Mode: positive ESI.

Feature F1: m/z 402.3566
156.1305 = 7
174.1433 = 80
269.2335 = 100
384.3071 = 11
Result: Best ion formula, uncertain: C23H48NO4+. Eluted at 10.1 min.

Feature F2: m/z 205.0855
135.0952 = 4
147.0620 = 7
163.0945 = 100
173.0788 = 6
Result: Best ion formula, uncertain: C12H13O3+. Some main peaks are unassigned, so the spectrum may be mixed. Eluted at 10.1 min.

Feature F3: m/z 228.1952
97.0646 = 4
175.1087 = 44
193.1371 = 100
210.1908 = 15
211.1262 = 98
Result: Best ion formula, uncertain: C13H26NO2+. Some main peaks are unassigned, so the spectrum may be mixed. Eluted at 10.4 min.

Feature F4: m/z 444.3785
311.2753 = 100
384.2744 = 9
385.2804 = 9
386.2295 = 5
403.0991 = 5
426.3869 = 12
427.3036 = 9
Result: Reads as siloxane background ion. This scan alone may not settle the call. Eluted at 10.5 min.

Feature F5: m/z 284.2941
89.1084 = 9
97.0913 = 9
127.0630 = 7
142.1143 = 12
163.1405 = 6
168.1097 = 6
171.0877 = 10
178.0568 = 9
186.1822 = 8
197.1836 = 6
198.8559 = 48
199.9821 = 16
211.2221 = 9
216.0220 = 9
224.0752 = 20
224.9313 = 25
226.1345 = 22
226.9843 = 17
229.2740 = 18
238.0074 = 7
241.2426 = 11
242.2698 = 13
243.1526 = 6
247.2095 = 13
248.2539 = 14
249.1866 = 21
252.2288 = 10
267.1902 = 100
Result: Best ion formula, uncertain: C18H38NO+. Eluted at 10.5 min.

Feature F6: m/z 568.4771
97.1009 = 7 = C7H13+
111.1166 = 5 = C8H15+
117.0908 = 6 = C6H13O2+
133.0858 = 100
177.1120 = 30
327.2009 = 8 = C14H31O8+
Result: Tentatively CCCCCCCCCCCCCCCCOCCOCCOCCOCCOCCOCCOCCO or a related isomer (C30H62O8, [M+NH4]+). Class: Organooxygen compounds. Eluted at 10.5 min.
Ranked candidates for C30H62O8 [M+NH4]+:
  CCCCCCCCCCCCCCCCOCCOCCOCCOCCOCCOCCOCCO 64%
  something else 36%

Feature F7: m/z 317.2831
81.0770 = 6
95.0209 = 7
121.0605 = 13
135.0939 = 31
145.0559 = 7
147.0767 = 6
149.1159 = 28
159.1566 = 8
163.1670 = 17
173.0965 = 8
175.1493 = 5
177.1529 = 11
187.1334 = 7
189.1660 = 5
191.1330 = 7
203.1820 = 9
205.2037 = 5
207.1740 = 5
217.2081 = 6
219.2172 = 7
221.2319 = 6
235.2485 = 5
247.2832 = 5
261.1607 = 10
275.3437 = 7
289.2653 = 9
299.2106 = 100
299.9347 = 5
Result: Best ion formula, uncertain: C22H37O+. This scan alone may not settle the call. Some main peaks are unassigned, so the spectrum may be mixed. Eluted at 10.6 min.

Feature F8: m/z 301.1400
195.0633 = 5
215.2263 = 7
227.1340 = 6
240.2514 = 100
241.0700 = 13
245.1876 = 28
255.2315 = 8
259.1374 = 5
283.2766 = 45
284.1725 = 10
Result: Composition C16H22NaO4+; not identified further. Another ion of the same compound would help confirm this. Eluted at 10.6 min.

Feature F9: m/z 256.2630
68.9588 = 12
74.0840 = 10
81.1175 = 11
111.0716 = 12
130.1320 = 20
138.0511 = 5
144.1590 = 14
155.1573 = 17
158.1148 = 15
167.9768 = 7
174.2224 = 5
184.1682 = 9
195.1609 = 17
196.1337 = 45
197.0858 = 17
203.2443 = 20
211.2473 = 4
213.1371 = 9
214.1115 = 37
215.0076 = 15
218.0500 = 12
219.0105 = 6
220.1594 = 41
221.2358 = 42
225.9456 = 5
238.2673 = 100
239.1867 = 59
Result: Best ion formula, uncertain: C16H34NO+. Eluted at 10.7 min.

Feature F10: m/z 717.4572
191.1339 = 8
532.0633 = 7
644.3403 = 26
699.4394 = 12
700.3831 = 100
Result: Best ion formula, uncertain: C42H61N4O6+. This scan alone may not settle the call. Some main peaks are unassigned, so the spectrum may be mixed. Eluted at 10.7 min.

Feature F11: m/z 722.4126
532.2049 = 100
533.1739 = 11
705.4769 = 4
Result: Best ion formula, uncertain: C42H57N3NaO6+. This scan alone may not settle the call. Eluted at 10.8 min.

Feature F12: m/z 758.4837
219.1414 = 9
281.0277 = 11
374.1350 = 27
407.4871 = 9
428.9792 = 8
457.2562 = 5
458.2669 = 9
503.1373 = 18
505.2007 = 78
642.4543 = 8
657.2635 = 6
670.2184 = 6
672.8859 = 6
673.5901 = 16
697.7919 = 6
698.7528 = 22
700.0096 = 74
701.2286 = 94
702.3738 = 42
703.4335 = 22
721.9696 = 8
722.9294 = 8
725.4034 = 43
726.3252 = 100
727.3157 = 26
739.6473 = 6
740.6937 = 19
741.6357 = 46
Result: Best ion formula, uncertain: C44H64N5O6+. Another ion of the same compound would help confirm this. Some main peaks are unassigned, so the spectrum may be mixed. Eluted at 10.8 min.

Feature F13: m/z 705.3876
181.0263 = 15 = C10H6NaO2+
283.1096 = 4 = C19H16NaO+
313.1202 = 27 = C20H18NaO2+
369.1830 = 28 = C24H26NaO2+
391.2248 = 28 = C24H32NaO3+
439.1288 = 72 = C26H19N2O5+
440.1324 = 8
495.1916 = 72 = C30H27N2O5+
496.1942 = 10
523.3192 = 4
579.3817 = 100
580.3853 = 22
Result: Best ion formula, uncertain: C42H54N2NaO6+. Another ion of the same compound would help confirm this. Eluted at 10.8 min.

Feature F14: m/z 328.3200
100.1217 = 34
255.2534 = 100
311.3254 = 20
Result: Composition C20H42NO2+; not identified further. Eluted at 11.1 min.

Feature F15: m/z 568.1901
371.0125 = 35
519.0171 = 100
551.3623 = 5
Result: Reads as siloxane background ion. This scan alone may not settle the call. Eluted at 11.2 min.

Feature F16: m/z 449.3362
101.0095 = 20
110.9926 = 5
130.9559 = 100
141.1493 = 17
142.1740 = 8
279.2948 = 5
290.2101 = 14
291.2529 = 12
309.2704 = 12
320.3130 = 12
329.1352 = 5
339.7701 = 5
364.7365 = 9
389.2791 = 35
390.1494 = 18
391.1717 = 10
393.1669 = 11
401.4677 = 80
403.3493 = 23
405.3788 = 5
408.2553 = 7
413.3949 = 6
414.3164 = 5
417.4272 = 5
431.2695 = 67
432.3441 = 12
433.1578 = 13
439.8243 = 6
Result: Best ion formula, uncertain: C26H45N2O4+. This scan alone may not settle the call. Some main peaks are unassigned, so the spectrum may be mixed. Eluted at 11.3 min.

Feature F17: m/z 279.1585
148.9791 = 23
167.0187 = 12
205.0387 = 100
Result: Best ion formula, uncertain: C16H23O4+. Some main peaks are unassigned, so the spectrum may be mixed. Eluted at 11.5 min.

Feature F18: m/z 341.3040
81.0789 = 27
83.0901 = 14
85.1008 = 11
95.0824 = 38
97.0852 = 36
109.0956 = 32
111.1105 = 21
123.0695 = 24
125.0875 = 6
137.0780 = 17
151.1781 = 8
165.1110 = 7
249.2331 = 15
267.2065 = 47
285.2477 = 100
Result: Composition C21H41O3+; not identified further. This scan alone may not settle the call. Some main peaks are unassigned, so the spectrum may be mixed. Eluted at 11.7 min.

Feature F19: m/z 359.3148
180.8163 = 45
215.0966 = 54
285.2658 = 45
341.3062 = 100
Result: Ion C21H43O4+, likely [M+H]+ of C21H42O4; structure open. Eluted at 11.7 min.

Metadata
Acquired on: LTQ Velos ETD
Method: LC-MS/MS lipidomics, positive mode
Run type: pooled QC
Data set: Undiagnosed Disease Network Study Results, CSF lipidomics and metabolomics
